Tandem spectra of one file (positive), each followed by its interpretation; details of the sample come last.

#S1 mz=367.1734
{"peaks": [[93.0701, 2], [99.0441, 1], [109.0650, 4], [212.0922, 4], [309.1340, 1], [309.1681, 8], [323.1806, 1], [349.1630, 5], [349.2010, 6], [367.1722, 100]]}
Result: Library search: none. Formula: undetermined. Neutral losses: H2O to 349.1630. Low-mass fragments fit 109.0650 C7H9O+, 99.0441 C5H7O2+, 93.0701 C7H9+. RT 2.8 min.

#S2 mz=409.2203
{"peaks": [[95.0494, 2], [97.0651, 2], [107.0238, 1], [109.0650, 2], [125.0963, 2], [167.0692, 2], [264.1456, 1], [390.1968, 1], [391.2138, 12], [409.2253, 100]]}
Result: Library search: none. Formula: undetermined. Low-mass fragments fit 125.0963 C8H13O+, 109.0650 C7H9O+, 97.0651 C6H9O+, 95.0494 C6H7O+. RT 2.8 min.

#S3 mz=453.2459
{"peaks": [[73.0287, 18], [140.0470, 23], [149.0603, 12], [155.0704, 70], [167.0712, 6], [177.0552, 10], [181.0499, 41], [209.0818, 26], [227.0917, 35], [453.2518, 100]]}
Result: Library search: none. Formula candidates: C24H37O8+, score 0.24. Low-mass fragments fit 167.0712 C9H11O3+, 155.0704 C8H11O3+, 73.0287 C3H5O2+. RT 2.8 min.

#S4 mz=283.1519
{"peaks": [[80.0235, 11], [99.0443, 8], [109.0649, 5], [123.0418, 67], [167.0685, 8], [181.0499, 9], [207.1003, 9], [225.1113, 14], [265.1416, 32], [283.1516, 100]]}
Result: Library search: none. Formula candidates: C13H24NaO5+, score 0.30. Neutral losses: H2O to 265.1416. Low-mass fragments fit 99.0443 C5H7O2+. RT 2.9 min.

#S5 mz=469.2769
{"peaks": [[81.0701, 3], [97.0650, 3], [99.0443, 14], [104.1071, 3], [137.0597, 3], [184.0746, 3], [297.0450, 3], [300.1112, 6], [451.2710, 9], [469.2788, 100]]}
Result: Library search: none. Formula: undetermined. Low-mass fragments fit 104.1071 C5H14NO+, 99.0443 C5H7O2+, 97.0650 C6H9O+, 81.0701 C6H9+. Possible markers: 104.1071 (choline). RT 2.9 min.

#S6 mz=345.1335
{"peaks": [[131.0494, 29, "C9H7O+"], [181.0500, 28, "C9H9O4+"], [182.0537, 28], [191.0704, 88, "C11H11O3+"], [285.1119, 18, "C17H17O4+ (loss of C2H4O2)"], [295.0968, 18, "C18H15O4+ (loss of CH6O2)"], [299.0920, 18, "C17H15O5+ (loss of C2H6O)"], [313.1073, 100, "C18H17O5+ (loss of CH4O)"], [314.1133, 18], [345.1334, 60, "C19H21O6+ precursor"]]}
Result: Ion formula probably C19H21O6+. RT 2.9 min.

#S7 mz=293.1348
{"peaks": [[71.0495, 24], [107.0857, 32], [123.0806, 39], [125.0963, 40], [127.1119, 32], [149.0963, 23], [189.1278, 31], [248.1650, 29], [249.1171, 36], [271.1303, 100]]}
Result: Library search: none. Formula: undetermined. Low-mass fragments fit 149.0963 C10H13O+, 127.1119 C8H15O+, 125.0963 C8H13O+, 123.0806 C8H11O+, 107.0857 C8H11+, 71.0495 C4H7O+. RT 2.9 min.

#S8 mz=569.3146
{"peaks": [[233.1180, 1], [249.1124, 20, "C14H17O4+"], [569.3156, 100, "C24H50NaO13+ precursor"]]}
Result: [M+Na]+ of C24H50O13, probably dodecaethylene glycol, OCCOCCOCCOCCOCCOCCOCCOCCOCCOCCOCCOCCO. Likely class: Organooxygen compounds. Another ion of the same compound would help confirm this. RT 2.9 min.

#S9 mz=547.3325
{"peaks": [[73.0651, 2], [87.0443, 11, "C4H7O2+"], [89.0599, 100, "C4H9O2+"], [90.0631, 2], [107.0705, 2], [131.0703, 3], [133.0861, 48, "C6H13O3+"], [177.1125, 8, "C8H17O4+"], [205.0471, 2], [447.3476, 3]]}
Result: [M+H]+ of C24H50O13; probably dodecaethylene glycol, OCCOCCOCCOCCOCCOCCOCCOCCOCCOCCOCCOCCO or a near isomer. Likely class: Organooxygen compounds. RT 2.9 min.
Candidates for C24H50O13 [M+H]+, with the chance of each: 0.42 dodecaethylene glycol, OCCOCCOCCOCCOCCOCCOCCOCCOCCOCCOCCOCCO; 0.58 none of these

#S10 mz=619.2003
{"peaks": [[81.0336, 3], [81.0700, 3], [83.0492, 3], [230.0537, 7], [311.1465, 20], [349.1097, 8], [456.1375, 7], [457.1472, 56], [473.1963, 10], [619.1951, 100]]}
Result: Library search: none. Formula: undetermined. Neutral losses: C6H10O5 to 457.1472. Low-mass fragments fit 83.0492 C5H7O+, 81.0336 C5H5O+. RT 2.9 min.

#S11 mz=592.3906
{"peaks": [[81.0338, 5, "C5H5O+"], [83.0492, 5, "C5H7O+"], [87.0442, 15, "C4H7O2+"], [89.0599, 100, "C4H9O2+"], [90.0626, 4], [95.0491, 4, "C6H7O+"], [133.0861, 72, "C6H13O3+"], [177.1123, 20, "C8H17O4+"], [181.0503, 6, "C9H9O4+"], [249.1141, 4]]}
Result: Ion C26H58NO13+, likely [M+NH4]+ of C26H54O13; structure open. Likely class: Organooxygen compounds. RT 3.0 min.
Candidates for C26H54O13 [M+NH4]+, with the chance of each: 0.30 CCOCCOCCOCCOCCOCCOCCOCCOCCOCCOCCOCCOCCO; 0.05 OCCOCCOCCOCCOCCOCCCCOCCOCCOCCOCCOCCOCCO; 0.65 none of these

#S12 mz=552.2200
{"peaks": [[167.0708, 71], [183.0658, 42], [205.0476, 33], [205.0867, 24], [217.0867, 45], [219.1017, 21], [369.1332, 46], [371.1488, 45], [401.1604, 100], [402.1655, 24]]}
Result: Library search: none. Formula candidates: C23H39NO12P+, score 0.41; C28H35NNaO9+, score 0.11. RT 3.0 min.

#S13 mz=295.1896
{"peaks": [[95.0857, 17, "C7H11+"], [124.0759, 16], [125.0599, 34, "C7H9O2+"], [125.0837, 15], [127.1119, 22, "C8H15O+"], [163.1118, 17, "C11H15O+"], [191.1070, 17, "C12H15O2+"], [209.1175, 100, "C12H17O3+ (loss of C5H10O)"], [249.1127, 15], [278.1747, 15]]}
Result: Ion C17H27O4+, likely [M+H]+ of C17H26O4; structure open. RT 3.0 min.

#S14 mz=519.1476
{"peaks": [[73.0290, 4, "C3H5O2+"], [87.0443, 8, "C4H7O2+"], [89.0597, 4, "C4H9O2+"], [181.0497, 6, "C9H9O4+"], [205.0477, 18, "C9H10NaO4+"], [219.1022, 4, "C13H15O3+"], [249.1116, 12, "C14H17O4+"], [371.0085, 4], [387.1104, 6], [519.1464, 100, "C23H28NaO12+ precursor"]]}
Result: Ion formula probably C23H28NaO12+. RT 3.0 min.

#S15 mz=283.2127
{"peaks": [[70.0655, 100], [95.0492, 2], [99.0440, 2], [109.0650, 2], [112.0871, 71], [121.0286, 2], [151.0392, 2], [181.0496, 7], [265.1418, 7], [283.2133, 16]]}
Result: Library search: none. Formula candidates: C14H27N4O2+, score 0.25. Low-mass fragments fit 112.0871 C5H10N3+, 70.0655 C4H8N+. Possible markers: 70.0655 (proline immonium). RT 3.0 min.

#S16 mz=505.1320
{"peaks": [[89.0600, 6, "C4H9O2+"], [133.0864, 2, "C6H13O3+"], [162.0291, 8, "C7H7NaO3+•"], [181.0494, 2, "C9H9O4+"], [220.0342, 2, "C9H9NaO5+•"], [279.0880, 3, "C14H15O6+"], [299.0943, 2], [365.0851, 5, "C15H18NaO9+"], [373.1846, 2], [505.1324, 100, "C22H26NaO12+ precursor"]]}
Result: Ion C22H26NaO12+, likely [M+Na]+ of C22H26O12; structure open. RT 3.0 min.
Candidates for C22H26O12 [M+Na]+, with the chance of each: 0.35 4-Hydroxy-2-methoxyphenol 1-O-(6-O-syringoyl)glucoside, COc1cc(O)ccc1OC1OC(COC(=O)c2cc(OC)c(O)c(OC)c2)C(O)C(O)C1O; 0.17 COc1cc(OC2OC(COC(=O)c3cc(OC)c(O)c(OC)c3)C(O)C(O)C2O)ccc1O; 0.48 none of these

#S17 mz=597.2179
{"peaks": [[107.0493, 8, "C7H7O+"], [167.0706, 65, "C9H11O3+"], [173.0599, 9, "C11H9O2+"], [181.0498, 100, "C9H9O4+"], [187.0759, 12, "C12H11O2+"], [219.1023, 9, "C13H15O3+"], [233.0812, 99, "C13H13O4+"], [263.0913, 26, "C14H15O5+"], [417.1546, 65, "C22H25O8+"], [418.1587, 10]]}
Result: Tentatively COc1cc(C(=O)C2COC(c3cc(OC)c(OC4OC(CO)C(O)C(O)C4O)c(OC)c3)C2CO)cc(OC)c1O or a related isomer (C28H36O14, [M+H]+). Likely class: Lignan glycosides. RT 3.0 min.

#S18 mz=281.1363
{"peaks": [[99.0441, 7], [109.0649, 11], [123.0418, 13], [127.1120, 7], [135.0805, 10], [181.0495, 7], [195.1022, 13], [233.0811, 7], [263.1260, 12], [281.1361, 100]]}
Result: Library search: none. Formula: undetermined. Neutral losses: H2O to 263.1260. Low-mass fragments fit 127.1120 C8H15O+, 109.0649 C7H9O+, 99.0441 C5H7O2+. RT 3.0 min.

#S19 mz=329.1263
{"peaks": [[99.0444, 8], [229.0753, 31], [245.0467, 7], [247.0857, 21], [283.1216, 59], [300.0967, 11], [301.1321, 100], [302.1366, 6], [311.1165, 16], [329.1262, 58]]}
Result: Likely metal adduct ion. RT 3.0 min.

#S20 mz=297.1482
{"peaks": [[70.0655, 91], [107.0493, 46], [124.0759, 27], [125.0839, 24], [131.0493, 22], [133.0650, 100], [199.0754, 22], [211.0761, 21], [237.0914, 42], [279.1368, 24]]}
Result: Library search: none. Formula: undetermined. Low-mass fragments fit 124.0759 C7H10NO+, 107.0493 C7H7O+, 70.0655 C4H8N+. Possible markers: 70.0655 (proline immonium). RT 3.0 min.

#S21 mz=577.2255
{"peaks": [[83.0494, 7, "C5H7O+"], [181.0501, 6, "C9H9O4+"], [225.2392, 5], [234.0864, 90, "C11H15NaO4+•"], [431.1686, 57, "C21H28NaO8+"], [465.4909, 5], [537.1716, 5], [577.2263, 100, "C27H38NaO12+ precursor"]]}
Result: Ion formula probably C27H38NaO12+. RT 3.0 min.
Candidates for C27H38O12 [M+Na]+, with the chance of each: 0.26 COc1cc(C(O)C(CO)Oc2c(OC)cc(CCCO)cc2OC)ccc1OC1OC(C)C(O)C(O)C1O; 0.09 COc1cc(C(O)C(CO)Oc2c(CO)cc(CCCO)cc2OC)ccc1OC1OC(C)C(O)C(O)C1O; 0.65 none of these

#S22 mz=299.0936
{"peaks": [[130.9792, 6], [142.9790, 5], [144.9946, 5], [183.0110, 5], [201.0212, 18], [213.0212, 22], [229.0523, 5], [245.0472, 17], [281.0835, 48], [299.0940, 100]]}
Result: Reads as iron adduct ion (FeC13H23O4+). RT 3.0 min.

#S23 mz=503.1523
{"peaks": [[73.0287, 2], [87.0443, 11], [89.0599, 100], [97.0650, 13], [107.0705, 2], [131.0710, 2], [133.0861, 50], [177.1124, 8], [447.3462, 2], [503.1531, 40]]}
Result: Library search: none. Formula candidates: C18H32O14P+, score 0.37; C23H28NaO11+, score 0.29; C25H27O11+, score 0.24. Low-mass fragments fit 133.0861 C6H13O3+, 97.0650 C6H9O+, 89.0599 C4H9O2+, 87.0443 C4H7O2+. Possible markers: 133.0861 (polyethylene glycol unit), 89.0599 (polyethylene glycol unit). RT 3.1 min.

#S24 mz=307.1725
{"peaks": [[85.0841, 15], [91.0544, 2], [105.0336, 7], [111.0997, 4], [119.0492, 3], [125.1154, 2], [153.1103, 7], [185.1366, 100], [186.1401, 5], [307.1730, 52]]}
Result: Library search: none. Formula candidates: C18H27O2S+, score 0.47. RT 3.1 min.

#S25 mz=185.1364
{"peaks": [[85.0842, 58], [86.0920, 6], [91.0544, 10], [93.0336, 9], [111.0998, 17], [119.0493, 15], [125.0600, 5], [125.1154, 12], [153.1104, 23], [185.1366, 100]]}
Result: Ion formula probably C10H18NO2+. What was isolated is the M+1 isotope of that ion. RT 3.1 min.

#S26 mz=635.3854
{"peaks": [[73.0652, 2], [87.0443, 17, "C4H7O2+"], [89.0599, 100, "C4H9O2+"], [90.0631, 2], [107.0705, 2], [131.0705, 4], [133.0861, 52, "C6H13O3+"], [175.0967, 2], [177.1125, 10, "C8H17O4+"], [447.3481, 3]]}
Result: [M+H]+ of C28H58O15; probably HO-PEG14-OH, OCCOCCOCCOCCOCCOCCOCCOCCOCCOCCOCCOCCOCCOCCO or a near isomer. Likely class: Organooxygen compounds. RT 3.1 min.
Candidates for C28H58O15 [M+H]+, with the chance of each: 0.42 HO-PEG14-OH, OCCOCCOCCOCCOCCOCCOCCOCCOCCOCCOCCOCCOCCOCCO; 0.58 none of these

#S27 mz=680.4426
{"peaks": [[79.0545, 6, "C6H7+"], [81.0337, 9, "C5H5O+"], [83.0494, 6, "C5H7O+"], [87.0442, 14, "C4H7O2+"], [89.0599, 100, "C4H9O2+"], [105.0702, 5, "C8H9+"], [131.0858, 3], [133.0861, 53, "C6H13O3+"], [177.1123, 13, "C8H17O4+"], [447.3471, 3]]}
Result: Tentatively OCCOCCOCCOCCOCCOCCOCCCCOCCOCCOCCOCCOCCOCCOCCO or a related isomer (C30H62O15, [M+NH4]+). Likely class: Organooxygen compounds. RT 3.1 min.
Candidates for C30H62O15 [M+NH4]+, with the chance of each: 0.30 CCOCCOCCOCCOCCOCCOCCOCCOCCOCCOCCOCCOCCOCCOCCO; 0.17 OCCOCCOCCOCCOCCOCCOCCCCOCCOCCOCCOCCOCCOCCOCCO; 0.53 none of these

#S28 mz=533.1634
{"peaks": [[59.0497, 12, "C3H7O+"], [89.0600, 32, "C4H9O2+"], [100.1153, 7], [103.0755, 23, "C5H11O2+"], [133.0865, 23, "C6H13O3+"], [149.0612, 7], [261.0442, 6], [301.0963, 28], [334.7639, 7], [533.1609, 100, "C24H30NaO12+ precursor"]]}
Result: Ion C24H30NaO12+, likely [M+Na]+ of C24H30O12; structure open. A better scan would help confirm this. RT 3.1 min.

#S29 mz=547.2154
{"peaks": [[73.0288, 35, "C3H5O2+"], [89.0600, 65, "C4H9O2+"], [133.0862, 35, "C6H13O3+"], [205.0477, 17, "C9H10NaO4+"], [261.0424, 10], [285.1198, 9, "C10H21O9+"], [317.0675, 5, "C16H13O7+"], [379.1155, 5], [436.1110, 5], [547.2158, 100, "C26H36NaO11+ precursor"]]}
Result: Ion formula probably C26H36NaO11+. RT 3.1 min.

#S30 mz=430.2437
{"peaks": [[81.0701, 14, "C6H9+"], [93.0702, 5, "C7H9+"], [95.0858, 5, "C7H11+"], [99.0444, 5, "C5H7O2+"], [102.0913, 9, "C5H12NO+"], [115.0392, 14, "C5H7O3+ (piece *C(=O)CCC(=O)OC)"], [123.1170, 32, "C9H15+"], [159.0656, 28, "C7H11O4+ (piece *CCOC(=O)CCC(=O)OC)"], [216.1234, 100, "C10H18NO4+"], [430.2452, 19, "C21H36NO8+ precursor"]]}
Result: [M+H]+ of C21H35NO8, probably COC(=O)CCC(=O)OCCN1C(C)(C)CC(OC(=O)CCC(=O)OC)CC1(C)C. Likely class: Carboxylic acids and derivatives. RT 3.1 min.
Candidates for C21H35NO8 [M+H]+, with the chance of each: 0.76 COC(=O)CCC(=O)OCCN1C(C)(C)CC(OC(=O)CCC(=O)OC)CC1(C)C; 0.24 none of these

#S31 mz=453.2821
{"peaks": [[89.0599, 2, "C4H9O2+"], [95.0494, 2, "C6H7O+"], [153.0548, 4, "C8H9O3+"], [167.0703, 2, "C9H11O3+"], [185.0810, 12, "C9H13O4+"], [186.0846, 4], [395.2444, 3], [435.2249, 2], [435.2825, 8], [453.2840, 100, "C23H42NaO7+ precursor"]]}
Result: Ion formula probably C23H42NaO7+. RT 3.1 min.

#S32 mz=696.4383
{"peaks": [[73.0651, 2], [87.0442, 17, "C4H7O2+"], [89.0598, 100, "C4H9O2+ (piece *CCOCCO)"], [90.0631, 2], [107.0704, 2], [131.0705, 5, "C6H11O3+"], [133.0861, 55, "C6H13O3+ (piece *CCOCCOCCO)"], [175.0967, 2], [177.1124, 12, "C8H17O4+ (piece *CCOCCOCCOCCO)"], [447.3477, 3]]}
Result: [M+NH4]+ of C30H62O16, probably HO-PEG15-OH, OCCOCCOCCOCCOCCOCCOCCOCCOCCOCCOCCOCCOCCOCCOCCO. Likely class: Organooxygen compounds. RT 3.1 min.
Candidates for C30H62O16 [M+NH4]+, with the chance of each: 0.74 HO-PEG15-OH, OCCOCCOCCOCCOCCOCCOCCOCCOCCOCCOCCOCCOCCOCCOCCO; 0.26 none of these

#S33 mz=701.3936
{"peaks": [[79.0546, 8, "C6H7+"], [81.0337, 17, "C5H5O+"], [81.0700, 3, "C6H9+"], [83.0495, 11, "C5H7O+"], [93.0701, 3, "C7H9+"], [95.0493, 9, "C6H7O+"], [97.0649, 6, "C6H9O+"], [105.0700, 8, "C8H9+"], [131.0857, 5, "C10H11+"], [701.3943, 100, "C30H62NaO16+ precursor"]]}
Result: [M+Na]+ of C30H62O16; probably HO-PEG15-OH, OCCOCCOCCOCCOCCOCCOCCOCCOCCOCCOCCOCCOCCOCCOCCO or a near isomer. Another ion of the same compound would help confirm this. RT 3.2 min.

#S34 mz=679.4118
{"peaks": [[79.0546, 6, "C6H7+"], [81.0338, 10, "C5H5O+"], [83.0494, 7, "C5H7O+"], [87.0443, 16, "C4H7O2+"], [89.0599, 100, "C4H9O2+"], [93.0702, 4, "C7H9+"], [95.0494, 4, "C6H7O+"], [131.0857, 6, "C10H11+"], [133.0861, 46, "C6H13O3+"], [177.1128, 8, "C8H17O4+"]]}
Result: Tentatively HO-PEG15-OH, OCCOCCOCCOCCOCCOCCOCCOCCOCCOCCOCCOCCOCCOCCOCCO (C30H62O16, [M+H]+). RT 3.2 min.
Candidates for C30H62O16 [M+H]+, with the chance of each: 0.56 HO-PEG15-OH, OCCOCCOCCOCCOCCOCCOCCOCCOCCOCCOCCOCCOCCOCCOCCO; 0.44 none of these

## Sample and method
Acquired on: Q Exactive
Study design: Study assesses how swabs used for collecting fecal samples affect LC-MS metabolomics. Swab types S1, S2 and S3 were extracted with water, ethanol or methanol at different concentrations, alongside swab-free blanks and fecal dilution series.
Sample: run type: blank; method: C18 RP-UHPLC Q Exactive positive
Project: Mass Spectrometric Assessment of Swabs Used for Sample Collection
